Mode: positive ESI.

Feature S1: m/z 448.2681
strong (>30%): 164.0701 [C9H10NO2+] 146.0596 [C9H8NO+]
medium (5-30%): 317.2077 278.1743 [C16H24NO3+] 165.0735
weak (<5%): 293.2101 279.1776 276.1583 147.0632
Annotation: Tentative composition C25H38NO6+. A better scan would help confirm this. RT = 407 s

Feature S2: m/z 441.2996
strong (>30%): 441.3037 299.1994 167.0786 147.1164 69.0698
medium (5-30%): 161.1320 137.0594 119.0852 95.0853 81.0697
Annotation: By mass alone: 161.1320 C12H17+, 147.1164 C11H15+, 137.0594 C8H9O2+, 119.0852 C9H11+, 95.0853 C7H11+, 81.0697 C6H9+, 69.0698 C5H9+. Formula: undetermined. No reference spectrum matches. RT = 408 s

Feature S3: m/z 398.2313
strong (>30%): 398.2305 [C24H32NO4+ (precursor)] 229.1943 [C17H25+] 188.0548 173.1319 [C13H17+] 170.0442 [C7H8NO4+] 152.0337 [C7H6NO3+] 102.0547 [C4H8NO2+] 84.0441 [C4H6NO+]
medium (5-30%): 380.2202 [C24H30NO3+ (H2O lost)] 159.1164 [C12H15+]
Annotation: Likely formula C24H31NO4 ([M+H]+, ion C24H32NO4+). Class: Pyrrolines. RT = 409 s.
Chance of each structure for C24H31NO4 [M+H]+: 0.15 Altercrasin E, CC=CC1C=C2C=CC3CC(C)CCC3C2(C)C(=O)C12C(=O)NC(C(C)O)C2=O; 0.10 CC=CC=CC1C=CC2CC(C)C=CC2C1(C)C(O)=C1C(=O)NC(C(C)O)C1=O (in silico); 0.75 other

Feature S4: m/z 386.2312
strong (>30%): 188.1509 187.1476 [C14H19+]
medium (5-30%): 197.0997 196.0963 [C10H14NO3+] 146.1041 145.1007 [C11H13+] 131.0852 [C10H11+] 107.0852 [C8H11+] 105.0696 [C8H9+] 84.0442 [C4H6NO+]
Annotation: Likely formula C23H31NO4 ([M+H]+, ion C23H32NO4+). RT = 415 s

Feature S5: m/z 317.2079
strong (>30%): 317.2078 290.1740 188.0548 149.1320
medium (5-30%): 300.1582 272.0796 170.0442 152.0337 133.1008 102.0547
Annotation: Ion formula C18H30NaO3+; adduct and structure open. Another ion of the same compound would help confirm this. RT = 417 s

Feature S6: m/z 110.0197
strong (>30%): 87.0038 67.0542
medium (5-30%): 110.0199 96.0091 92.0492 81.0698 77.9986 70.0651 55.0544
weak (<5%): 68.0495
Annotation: Reads as magnesium adduct ion (MgC2H4N3O+). A better scan would help confirm this. RT = 429 s

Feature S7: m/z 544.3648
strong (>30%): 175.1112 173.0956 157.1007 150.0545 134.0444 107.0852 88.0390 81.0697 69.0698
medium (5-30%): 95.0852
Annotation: Formula candidates: C29H54NO6S+ (score 0.57, explains 100%). Assuming C29H54NO6S+: assigned ions: 175.1112 C12H15O+, 173.0956 C12H13O+, 157.1007 C12H13+, 150.0545 C8H8NO2+, 134.0444 C4H8NO4+, 107.0852 C8H11+, 95.0852 C7H11+, 88.0390 C3H6NO2+, 81.0697 C6H9+, 69.0698 C5H9+. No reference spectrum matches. RT = 437 s

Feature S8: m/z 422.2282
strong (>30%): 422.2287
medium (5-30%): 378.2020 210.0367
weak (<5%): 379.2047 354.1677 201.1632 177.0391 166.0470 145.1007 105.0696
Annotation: Tentative composition C24H33NNaO4+. RT = 437 s

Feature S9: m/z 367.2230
strong (>30%): 367.2229 [C22H32NaO3+ (precursor)] 177.0517 [C8H10NaO3+]
weak (<5%): 218.0781 178.0551
Annotation: Tentative composition C22H32NaO3+. Class: Prenol lipids. RT = 442 s.
Chance of each structure for C22H32O3 [M+Na]+: 0.19 Tricycloalternarene 4a, COC1CCC(=O)C2=C1OC1(C)CC=C(C(C)CCC=C(C)C)C1C2; 0.16 Tricycloalternarene 4b, COC1CCC2=C(CC3C(C(C)CCC=C(C)C)=CCC3(C)O2)C1=O; 0.65 other

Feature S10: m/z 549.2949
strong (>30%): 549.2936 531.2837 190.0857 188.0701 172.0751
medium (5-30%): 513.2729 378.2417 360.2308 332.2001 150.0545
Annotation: Precursor loses H2O to 531.2837, 2 H2O to 513.2729. Formula candidates: C32H41N2O6+ (score 0.76, explains 93%). Top candidate: [M+H]+ of C32H40N2O6. Assuming C32H41N2O6+: main product ions: 531.2837 C32H39N2O5+, 513.2729 C32H37N2O4+, 378.2417 C25H32NO2+, 360.2308 C25H30NO+, 332.2001 C23H26NO+, 190.0857 C11H12NO2+, 188.0701 C11H10NO2+, 172.0751 C11H10NO+, 150.0545 C8H8NO2+. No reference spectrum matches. RT = 443 s

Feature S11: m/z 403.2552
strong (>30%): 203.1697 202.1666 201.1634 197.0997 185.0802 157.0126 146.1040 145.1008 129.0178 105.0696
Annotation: By mass alone: 157.0126 C6H5O5+, 145.1008 C11H13+, 129.0178 C5H5O4+, 105.0696 C8H9+. Formula: undetermined. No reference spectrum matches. RT = 449 s

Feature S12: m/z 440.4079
strong (>30%): 440.4080 [C27H54NO3+ (precursor)] 340.3196 [C21H42NO2+] 283.2622 [C18H35O2+] 201.1631 [C15H21+]
medium (5-30%): 400.2467 341.3227 300.2885 [C18H38NO2+] 196.0963 102.0910 [C5H12NO+] 62.0601 [C2H8NO+]
Annotation: Tentative composition C27H54NO3+. RT = 450 s.
Chance of each structure for C27H53NO3 [M+H]+: 0.14 CCCCCCCCCCCCCCCC(=O)OCCN1C(C)(C)CC(O)CC1(C)C (in silico); 0.86 other

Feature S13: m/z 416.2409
strong (>30%): 398.2681 370.2355 [C23H32NO3+ (CH2O2 lost)] 200.0912 [C9H14NO4+] 199.1471 [C15H19+] 188.0549 [C7H10NO5+] 173.1320 [C13H17+] 159.1163 [C12H15+] 152.0338 [C7H6NO3+] 134.0960 [C9H12N+] 58.0652 [C3H8N+]
Annotation: Likely formula C24H33NO5 ([M+H]+, ion C24H34NO5+). RT = 452 s

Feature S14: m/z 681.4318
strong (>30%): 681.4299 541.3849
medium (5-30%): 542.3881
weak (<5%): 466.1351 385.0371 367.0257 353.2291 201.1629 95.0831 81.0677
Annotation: Formula candidates: C31H68N2NaO8P2+ (score 0.27, explains 84%). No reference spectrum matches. RT = 454 s

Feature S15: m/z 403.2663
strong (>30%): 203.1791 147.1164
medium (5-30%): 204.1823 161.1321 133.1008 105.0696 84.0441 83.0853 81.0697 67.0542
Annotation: By mass alone: 161.1321 C12H17+, 147.1164 C11H15+, 133.1008 C10H13+, 105.0696 C8H9+, 84.0441 C4H6NO+, 83.0853 C6H11+, 81.0697 C6H9+, 67.0542 C5H7+. Formula candidates: C20H36N4NaO3+ (score 0.12, explains 95%). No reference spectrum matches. RT = 454 s

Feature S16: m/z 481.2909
strong (>30%): 481.2905 [C28H42NaO5+ (precursor)] 355.2229 [C21H32NaO3+]
weak (<5%): 396.2489 356.2263
Annotation: Likely formula C28H42O5 ([M+Na]+, ion C28H42NaO5+). Class: Prenol lipids. RT = 454 s.
Chance of each structure for C28H42O5 [M+Na]+: 0.30 Chaxine B, CC(C)C(C)C=CC(C)C1CCC2C(=CC(=O)OC3(C)CCC(O)CC3=O)C(=O)CCC21C; 0.05 CC(C)C(C)C=CC(C)C1CCC2C(=CC(=O)OC3CCC(C)(O)C(=O)C3)C(=O)CCC21C; 0.65 other

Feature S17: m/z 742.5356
strong (>30%): 308.2936 [C20H38NO+] 306.2782 [C20H36NO+]
medium (5-30%): 601.5170 [C39H69O4+] 339.2881 [C21H39O3+] 337.2723 [C21H37O3+] 307.2815 201.1632 [C15H21+] 95.0853 [C7H11+] 81.0697 [C6H9+] 67.0542 [C5H7+]
Annotation: [M+H]+ of C41H76NO8P; a weak lead is LNAPE 18:1/N-18:2, CCCCCC=CCC=CCCCCCCCC(=O)NCCOP(=O)(O)OCC(O)COC(=O)CCCCCCCC=CCCCCCCCC or something close to it. Class: Glycerophospholipids. RT = 458 s.
Chance of each structure for C41H76NO8P [M+H]+: 0.55 LNAPE 18:1/N-18:2, CCCCCC=CCC=CCCCCCCCC(=O)NCCOP(=O)(O)OCC(O)COC(=O)CCCCCCCC=CCCCCCCCC; 0.45 other

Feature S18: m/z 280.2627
strong (>30%): 280.2625 [C18H34NO+ (precursor)] 263.2361 [C18H31O+ (NH3 lost)] 245.2257 [C18H29+ (H2O + NH3 lost)] 109.1009 [C8H13+] 97.1009 [C7H13+] 95.0852 [C7H11+] 83.0853 [C6H11+] 81.0696 [C6H9+] 69.0698 [C5H9+] 67.0541 [C5H7+]
Annotation: A weak lead: FA 18:2 amide, C18H33NO, [M+H]+. RT = 460 s

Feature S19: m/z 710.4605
strong (>30%): 201.1632 [C15H21+] 178.0858 [C10H12NO2+] 145.1008 [C11H13+]
medium (5-30%): 382.2363 [C24H32NO3+] 364.2257 [C24H30NO2+] 182.0807 [C9H12NO3+] 107.0852 [C8H11+] 105.0696 [C8H9+] 95.0852 [C7H11+] 81.0697 [C6H9+]
Annotation: Tentative composition C42H64NO8+. RT = 463 s

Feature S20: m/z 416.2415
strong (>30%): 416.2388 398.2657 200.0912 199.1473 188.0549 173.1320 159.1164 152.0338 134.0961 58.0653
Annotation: By mass alone: 173.1320 C13H17+, 159.1164 C12H15+, 134.0961 C9H12N+, 58.0653 C3H8N+. Formula: undetermined. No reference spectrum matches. RT = 467 s

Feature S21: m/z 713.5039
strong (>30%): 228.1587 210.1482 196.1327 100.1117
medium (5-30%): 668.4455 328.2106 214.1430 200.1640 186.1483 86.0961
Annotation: Precursor loses C2H7N to 668.4455. Formula candidates: C37H69N4O9+ (score 0.76, explains 86%). Assuming C37H69N4O9+: fragments: 668.4455 C35H62N3O9+, 328.2106 C17H30NO5+, 228.1587 C12H22NO3+, 214.1430 C11H20NO3+, 210.1482 C12H20NO2+, 200.1640 C11H22NO2+, 196.1327 C11H18NO2+, 186.1483 C10H20NO2+, 100.1117 C6H14N+, 86.0961 C5H12N+. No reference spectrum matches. RT = 467 s

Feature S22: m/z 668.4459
strong (>30%): 228.1586 [C12H22NO3+] 210.1481 [C12H20NO2+] 196.1326 [C11H18NO2+] 100.1117 [C6H14N+]
medium (5-30%): 328.2105 [C17H30NO5+] 214.1429 [C11H20NO3+] 211.1516 200.1639 [C11H22NO2+] 186.1483 [C10H20NO2+] 86.0961 [C5H12N+]
Annotation: [M+H]+ of C35H61N3O9; a weak lead is CCC(C)C1C(=O)OC(C(C)C)C(=O)N(C)C(CC(C)C)C(=O)OC(C(C)C)C(=O)N(C)C(C(C)C)C(=O)OC(C(C)C)C(=O)N1C or something close to it. Class: Peptidomimetics. RT = 467 s.
Chance of each structure for C35H61N3O9 [M+H]+: 0.30 Enniatin A1, CCC(C)C1C(=O)OC(C(C)C)C(=O)N(C)C(C(C)CC)C(=O)OC(C(C)C)C(=O)N(C)C(C(C)C)C(=O)OC(C(C)C)C(=O)N1C; 0.07 CCC(C)C1C(=O)OC(C(C)C)C(=O)N(C)C(CC(C)C)C(=O)OC(C(C)C)C(=O)N(C)C(C(C)C)C(=O)OC(C(C)C)C(=O)N1C; 0.04 Enniatin E, CCC(C)C1C(=O)OC(C(C)C)C(=O)N(C)C(C(C)C)C(=O)OC(C(C)C)C(=O)N(C)C(CC(C)C)C(=O)OC(C(C)C)C(=O)N1C; 0.03 CCC(C)C1C(=O)OC(C(C)C)C(=O)N(C)C(C(C)C)C(=O)OC(C(C)C)C(=O)N(C)C(C(C)C)C(=O)OC(CC(C)C)C(=O)N1C; 0.56 other

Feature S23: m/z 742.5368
strong (>30%): 308.2937 [C20H38NO+] 306.2782 [C20H36NO+] 74.0962 [C4H12N+]
medium (5-30%): 601.5171 [C39H69O4+] 339.2880 [C21H39O3+] 307.2814 210.1482 [C12H20NO2+] 201.1633 [C15H21+] 95.0853 [C7H11+] 81.0697 [C6H9+]
Annotation: [M+H]+ of C41H76NO8P; a weak lead is LNAPE 18:1/N-18:2, CCCCCC=CCC=CCCCCCCCC(=O)NCCOP(=O)(O)OCC(O)COC(=O)CCCCCCCC=CCCCCCCCC or something close to it. Class: Glycerophospholipids. RT = 469 s.
Chance of each structure for C41H76NO8P [M+H]+: 0.54 LNAPE 18:1/N-18:2, CCCCCC=CCC=CCCCCCCCC(=O)NCCOP(=O)(O)OCC(O)COC(=O)CCCCCCCC=CCCCCCCCC; 0.46 other

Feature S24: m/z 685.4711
strong (>30%): 228.1586 [C12H22NO3+] 210.1481 [C12H20NO2+] 196.1326 [C11H18NO2+] 100.1117 [C6H14N+]
medium (5-30%): 668.4453 [C35H62N3O9+ (NH3 lost)] 328.2106 [C17H30NO5+] 314.1951 [C16H28NO5+] 214.1430 [C11H20NO3+] 200.1639 [C11H22NO2+] 86.0961 [C5H12N+]
Annotation: Likely formula C35H61N3O9 ([M+NH4]+, ion C35H65N4O9+). Class: Peptidomimetics. RT = 476 s.
Chance of each structure for C35H61N3O9 [M+NH4]+: 0.10 Enniatin A1, CCC(C)C1C(=O)OC(C(C)C)C(=O)N(C)C(C(C)CC)C(=O)OC(C(C)C)C(=O)N(C)C(C(C)C)C(=O)OC(C(C)C)C(=O)N1C; 0.03 CCC(C)C1C(=O)OC(C(C)C)C(=O)N(C)C(CC(C)C)C(=O)OC(C(C)C)C(=O)N(C)C(C(C)C)C(=O)OC(C(C)C)C(=O)N1C; 0.87 other

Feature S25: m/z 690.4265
strong (>30%): 690.4262 [C35H61N3NaO9+ (precursor)]
medium (5-30%): 350.1924 336.1769 [C16H27NNaO5+]
weak (<5%): 577.3440 [C29H50N2NaO8+] 563.3281 [C28H48N2NaO8+] 463.2756 [C23H40N2NaO6+] 368.2024 232.1302 [C12H19NNaO2+] 218.1143 [C11H17NNaO2+] 210.1482 [C12H20NO2+]
Annotation: Likely formula C35H61N3O9 ([M+Na]+, ion C35H61N3NaO9+). Class: Peptidomimetics. RT = 476 s.
Chance of each structure for C35H61N3O9 [M+Na]+: 0.33 Enniatin A1, CCC(C)C1C(=O)OC(C(C)C)C(=O)N(C)C(C(C)CC)C(=O)OC(C(C)C)C(=O)N(C)C(C(C)C)C(=O)OC(C(C)C)C(=O)N1C; 0.08 CCC(C)C1OC(=O)C(C(C)C)N(C)C(=O)C(C(C)C)OC(=O)C(CC(C)C)N(C)C(=O)C(C(C)C)OC(=O)C(C(C)C)N(C)C1=O; 0.06 CCC(C)C1C(=O)OC(C(C)C)C(=O)N(C)C(CC(C)C)C(=O)OC(C(C)C)C(=O)N(C)C(C(C)C)C(=O)OC(C(C)C)C(=O)N1C; 0.05 Enniatin E, CCC(C)C1C(=O)OC(C(C)C)C(=O)N(C)C(C(C)C)C(=O)OC(C(C)C)C(=O)N(C)C(CC(C)C)C(=O)OC(C(C)C)C(=O)N1C; 0.48 other

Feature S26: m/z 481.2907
strong (>30%): 481.2906 [C28H42NaO5+ (precursor)] 355.2230 [C21H32NaO3+]
medium (5-30%): 356.2264
weak (<5%): 396.2494
Annotation: Likely formula C28H42O5 ([M+Na]+, ion C28H42NaO5+). Class: Prenol lipids. RT = 476 s.
Chance of each structure for C28H42O5 [M+Na]+: 0.30 Chaxine B, CC(C)C(C)C=CC(C)C1CCC2C(=CC(=O)OC3(C)CCC(O)CC3=O)C(=O)CCC21C; 0.05 CC(C)C(C)C=CC(C)C1CCC2C(=CC(=O)OC3CCC(C)(O)C(=O)C3)C(=O)CCC21C; 0.65 other

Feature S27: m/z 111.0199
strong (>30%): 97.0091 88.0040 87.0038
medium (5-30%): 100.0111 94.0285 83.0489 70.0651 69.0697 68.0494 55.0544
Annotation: Formula: undetermined. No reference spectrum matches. RT = 479 s

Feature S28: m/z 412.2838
strong (>30%): 412.2834 [C26H38NO3+ (precursor)] 214.1067 182.1170 [C10H16NO2+] 69.0698 [C5H9+]
medium (5-30%): 394.2730 [C26H36NO2+ (H2O lost)] 225.1630 [C17H21+] 213.1630 [C16H21+] 170.1170 [C9H16NO2+] 97.0645 [C6H9O+] 83.0852 [C6H11+]
Annotation: Ion formula C26H38NO3+; adduct and structure open. Class: Prenol lipids. RT = 480 s

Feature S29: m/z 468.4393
strong (>30%): 468.4393 [C29H58NO3+ (precursor)] 368.3507 [C23H46NO2+] 311.2932 [C20H39O2+]
medium (5-30%): 369.3540 328.3198 [C20H42NO2+] 312.2966 102.0910 [C5H12NO+] 85.0645 [C5H9O+] 62.0601 [C2H8NO+]
weak (<5%): 123.1164 [C9H15+]
Annotation: [M+H]+ of C29H57NO3; probably CCCCCCCCCCCCCCCCCC(=O)OCCN1C(C)(C)CC(O)CC1(C)C or a near isomer. Class: Fatty Acyls. RT = 481 s.
Chance of each structure for C29H57NO3 [M+H]+: 0.71 CCCCCCCCCCCCCCCCCC(=O)OCCN1C(C)(C)CC(O)CC1(C)C; 0.29 other

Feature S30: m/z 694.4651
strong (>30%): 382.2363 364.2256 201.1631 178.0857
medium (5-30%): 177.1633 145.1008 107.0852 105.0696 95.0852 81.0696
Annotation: Formula candidates: C42H64NO7+ (score 0.68, explains 100%). Top candidate: [M+H]+ of C42H63NO7. Assuming C42H64NO7+: fragment formulas: 382.2363 C24H32NO3+, 364.2256 C24H30NO2+, 201.1631 C15H21+, 178.0857 C10H12NO2+, 177.1633 C13H21+, 145.1008 C11H13+, 107.0852 C8H11+, 105.0696 C8H9+, 95.0852 C7H11+, 81.0696 C6H9+. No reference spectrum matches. RT = 482 s

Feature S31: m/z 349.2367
strong (>30%): 349.2353 [C21H33O4+ (precursor)] 331.2254 [C21H31O3+ (H2O lost)] 313.2148 [C21H29O2+ (2 H2O lost)] 221.1163 [C13H17O3+] 123.0436 [C7H7O2+] 109.1009 [C8H13+] 95.0852 [C7H11+] 81.0696 [C6H9+]
medium (5-30%): 141.0542 [C7H9O3+] 95.0489 [C6H7O+]
Annotation: Likely formula C21H32O4 ([M+H]+, ion C21H33O4+). Class: Prenol lipids. RT = 482 s

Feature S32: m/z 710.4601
strong (>30%): 201.1631 [C15H21+] 178.0857 [C10H12NO2+] 145.1007 [C11H13+]
medium (5-30%): 293.2102 [C18H29O3+] 173.1166 [C9H17O3+] 139.1112 [C9H15O+] 109.1008 [C8H13+] 105.0696 [C8H9+] 95.0852 [C7H11+] 81.0696 [C6H9+]
Annotation: Tentative composition C42H64NO8+. RT = 483 s

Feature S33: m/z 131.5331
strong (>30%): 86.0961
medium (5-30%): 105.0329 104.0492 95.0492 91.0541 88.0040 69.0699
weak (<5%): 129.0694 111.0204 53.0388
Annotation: Formula: undetermined. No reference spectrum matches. RT = 483 s

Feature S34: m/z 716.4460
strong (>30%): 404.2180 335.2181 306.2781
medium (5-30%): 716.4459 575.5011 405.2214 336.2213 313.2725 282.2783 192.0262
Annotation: Formula: undetermined. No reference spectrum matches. RT = 488 s

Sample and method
Sample origin: Alternaria
MS platform: Q Exactive
Preparation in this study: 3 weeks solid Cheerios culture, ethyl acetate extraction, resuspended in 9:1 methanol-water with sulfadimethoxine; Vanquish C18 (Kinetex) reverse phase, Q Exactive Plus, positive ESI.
Material: fungal culture extract
Method: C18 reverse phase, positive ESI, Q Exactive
Time: 3 weeks
Extract: ethyl acetate
Title: Chemical and Genetic Fungal Diversity
Repository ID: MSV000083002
